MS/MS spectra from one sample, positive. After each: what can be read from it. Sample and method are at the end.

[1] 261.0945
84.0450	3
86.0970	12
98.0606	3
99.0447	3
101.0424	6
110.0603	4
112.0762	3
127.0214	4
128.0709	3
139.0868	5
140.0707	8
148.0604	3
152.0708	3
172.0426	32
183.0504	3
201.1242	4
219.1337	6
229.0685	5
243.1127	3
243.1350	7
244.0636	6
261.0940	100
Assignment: Precursor loses CH4O to 229.0685. Low-mass fragments fit 152.0708 C8H10NO2+, 140.0707 C7H10NO2+, 139.0868 C7H11N2O+, 128.0709 C6H10NO2+, 112.0762 C6H10NO+, 110.0603 C6H8NO+, 98.0606 C5H8NO+, 86.0970 C5H12N+. Possible markers: 86.0970 (leucine or isoleucine immonium). No confident formula. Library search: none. tR 1.0 min.

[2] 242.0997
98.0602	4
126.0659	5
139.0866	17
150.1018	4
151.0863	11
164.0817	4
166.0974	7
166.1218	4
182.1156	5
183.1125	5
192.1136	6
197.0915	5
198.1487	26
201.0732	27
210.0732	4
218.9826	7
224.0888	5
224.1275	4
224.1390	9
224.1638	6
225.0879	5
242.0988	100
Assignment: Tentative composition C9H17NNaO5+. This ion alone may not settle the call. tR 1.0 min.

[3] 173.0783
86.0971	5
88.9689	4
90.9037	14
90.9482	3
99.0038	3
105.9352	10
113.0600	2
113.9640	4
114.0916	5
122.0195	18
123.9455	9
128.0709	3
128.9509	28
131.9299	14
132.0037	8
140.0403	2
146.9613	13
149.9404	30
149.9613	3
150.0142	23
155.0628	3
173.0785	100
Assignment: Low-mass fragments fit 128.0709 C6H10NO2+. No confident formula. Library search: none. tR 1.0 min.

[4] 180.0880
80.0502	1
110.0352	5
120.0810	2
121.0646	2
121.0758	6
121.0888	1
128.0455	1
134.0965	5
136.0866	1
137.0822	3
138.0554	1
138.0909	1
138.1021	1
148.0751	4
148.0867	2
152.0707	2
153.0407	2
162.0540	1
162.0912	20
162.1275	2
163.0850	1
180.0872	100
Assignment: Tentative composition C7H10N5O+. This scan alone may not settle the call. tR 1.0 min.

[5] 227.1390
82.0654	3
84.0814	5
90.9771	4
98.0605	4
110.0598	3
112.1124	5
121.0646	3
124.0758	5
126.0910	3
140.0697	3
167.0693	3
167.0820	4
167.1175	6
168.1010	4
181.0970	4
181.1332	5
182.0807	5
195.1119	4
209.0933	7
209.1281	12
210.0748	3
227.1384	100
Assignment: Ion C11H19N2O3+, likely [M+H]+ of C11H18N2O3; structure open. (p = 0.84). tR 1.0 min.
Peak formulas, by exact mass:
227.1384 precursor
209.1281 C11H17N2O2+ loss of H2O
195.1119 C10H15N2O2+ loss of CH4O
182.0807 C9H12NO3+ loss of C2H7N
181.1332 C10H17N2O+ loss of CH2O2
181.0970 C9H13N2O2+ loss of C2H6O
167.1175 C9H15N2O+ loss of C2H4O2
167.0820 C8H11N2O2+ loss of C3H8O
140.0697 C7H10NO2+ loss of C4H9NO
126.0910 C7H12NO+ loss of C4H7NO2
124.0758 C7H10NO+ loss of C4H9NO2
121.0646 C8H9O+ loss of C3H10N2O2
112.1124 C7H14N+ loss of C4H5NO3
110.0598 C6H8NO+ loss of C5H11NO2
98.0605 C5H8NO+ loss of C6H11NO2
84.0814 C5H10N+ loss of C6H9NO3
82.0654 C5H8N+ loss of C6H11NO3

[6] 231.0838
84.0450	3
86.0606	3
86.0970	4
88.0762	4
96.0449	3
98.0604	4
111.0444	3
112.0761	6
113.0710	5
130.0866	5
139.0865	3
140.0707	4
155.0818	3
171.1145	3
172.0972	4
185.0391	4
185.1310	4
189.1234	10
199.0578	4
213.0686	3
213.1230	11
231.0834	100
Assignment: Precursor loses CH4O to 199.0578. Low-mass fragments fit 155.0818 C7H11N2O2+, 140.0707 C7H10NO2+, 139.0865 C7H11N2O+, 113.0710 C5H9N2O+, 112.0761 C6H10NO+, 98.0604 C5H8NO+, 96.0449 C5H6NO+, 86.0606 C4H8NO+. No confident formula. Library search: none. tR 1.1 min.

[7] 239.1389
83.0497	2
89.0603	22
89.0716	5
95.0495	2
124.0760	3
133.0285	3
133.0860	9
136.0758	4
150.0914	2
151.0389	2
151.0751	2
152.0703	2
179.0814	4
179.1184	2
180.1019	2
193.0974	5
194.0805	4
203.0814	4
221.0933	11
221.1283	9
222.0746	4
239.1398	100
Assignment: Ion C12H19N2O3+, likely [M+H]+ of C12H18N2O3; structure open. (p = 0.77). tR 1.1 min.
Peak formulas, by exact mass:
239.1398 precursor
221.1283 C12H17N2O2+ loss of H2O
194.0805 C10H12NO3+ loss of C2H7N
193.0974 C10H13N2O2+ loss of C2H6O
180.1019 C10H14NO2+ loss of C2H5NO
179.1184 C10H15N2O+ loss of C2H4O2
179.0814 C9H11N2O2+ loss of C3H8O
152.0703 C8H10NO2+ loss of C4H9NO
151.0751 C9H11O2+ loss of C3H8N2O
151.0389 C8H7O3+ loss of C4H12N2
150.0914 C9H12NO+ loss of C3H7NO2
136.0758 C8H10NO+ loss of C4H9NO2
124.0760 C7H10NO+ loss of C5H9NO2
95.0495 C6H7O+ loss of C6H12N2O2
89.0716 C3H9N2O+ loss of C9H10O2
83.0497 C5H7O+ loss of C7H12N2O2

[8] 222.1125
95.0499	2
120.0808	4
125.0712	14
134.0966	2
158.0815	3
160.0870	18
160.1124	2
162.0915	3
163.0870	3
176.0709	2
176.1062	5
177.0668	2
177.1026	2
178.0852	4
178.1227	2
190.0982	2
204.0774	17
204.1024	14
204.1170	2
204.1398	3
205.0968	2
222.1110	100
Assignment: Precursor loses H2O to 204.1024, CO2 to 178.1227, CH2O2 to 176.1062, C2H4O2 to 162.0915. Low-mass fragments fit 160.1124 C11H14N+, 160.0870 C9H10N3+, 134.0966 C9H12N+, 120.0808 C8H10N+. Possible markers: 120.0808 (phenylalanine immonium). No confident formula. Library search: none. tR 1.1 min.

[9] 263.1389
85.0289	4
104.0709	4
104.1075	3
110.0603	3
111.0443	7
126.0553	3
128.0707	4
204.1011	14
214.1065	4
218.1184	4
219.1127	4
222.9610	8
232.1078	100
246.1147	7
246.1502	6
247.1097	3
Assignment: Tentative composition C14H19N2O3+. This ion alone may not settle the call. tR 1.2 min.

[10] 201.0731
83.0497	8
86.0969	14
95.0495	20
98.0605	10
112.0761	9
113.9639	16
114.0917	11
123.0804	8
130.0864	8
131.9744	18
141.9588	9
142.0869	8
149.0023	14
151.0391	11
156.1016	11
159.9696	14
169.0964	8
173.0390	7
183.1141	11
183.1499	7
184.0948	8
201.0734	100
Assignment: No confident formula. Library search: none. tR 1.2 min.

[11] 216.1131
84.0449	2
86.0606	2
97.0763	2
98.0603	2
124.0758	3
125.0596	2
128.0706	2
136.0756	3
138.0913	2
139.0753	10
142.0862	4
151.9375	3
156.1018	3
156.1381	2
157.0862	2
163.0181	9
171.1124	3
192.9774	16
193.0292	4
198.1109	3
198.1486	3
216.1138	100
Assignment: Low-mass fragments fit 156.1381 C9H18NO+, 138.0913 C8H12NO+, 136.0756 C8H10NO+, 97.0763 C5H9N2+, 84.0449 C4H6NO+. Possible markers: 136.0756 (tyrosine immonium). No confident formula. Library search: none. tR 1.2 min.

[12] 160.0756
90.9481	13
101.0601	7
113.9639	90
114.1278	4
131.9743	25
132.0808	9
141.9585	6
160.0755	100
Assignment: Tentative composition C10H10NO+. May be an in-source fragment. Some main peaks are unassigned, so the spectrum may be mixed. tR 1.2 min.

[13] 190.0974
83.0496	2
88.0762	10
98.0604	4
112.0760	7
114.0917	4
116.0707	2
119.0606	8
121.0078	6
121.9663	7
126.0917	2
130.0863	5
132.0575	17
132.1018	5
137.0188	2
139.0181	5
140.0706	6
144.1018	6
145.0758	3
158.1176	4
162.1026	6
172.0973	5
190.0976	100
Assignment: Tentative composition C10H12N3O+. tR 1.2 min.

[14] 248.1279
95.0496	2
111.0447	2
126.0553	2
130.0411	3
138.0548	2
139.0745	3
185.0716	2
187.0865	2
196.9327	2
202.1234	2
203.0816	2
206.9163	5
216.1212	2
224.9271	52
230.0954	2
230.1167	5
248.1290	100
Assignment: Tentative composition C14H18NO3+. tR 1.3 min.

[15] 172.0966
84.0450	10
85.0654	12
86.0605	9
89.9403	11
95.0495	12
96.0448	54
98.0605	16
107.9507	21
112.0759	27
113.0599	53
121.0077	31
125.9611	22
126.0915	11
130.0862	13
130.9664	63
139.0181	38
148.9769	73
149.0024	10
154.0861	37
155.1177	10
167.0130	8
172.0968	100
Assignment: Composition C8H14NO3+; not identified further. tR 1.4 min.

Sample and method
Source given for the study: environmental samples
MS platform: Q Exactive
Preparation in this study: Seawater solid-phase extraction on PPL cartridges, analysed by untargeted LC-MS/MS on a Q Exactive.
Material: coastal sea water DOM
Extract: PPL solid-phase extraction
Project: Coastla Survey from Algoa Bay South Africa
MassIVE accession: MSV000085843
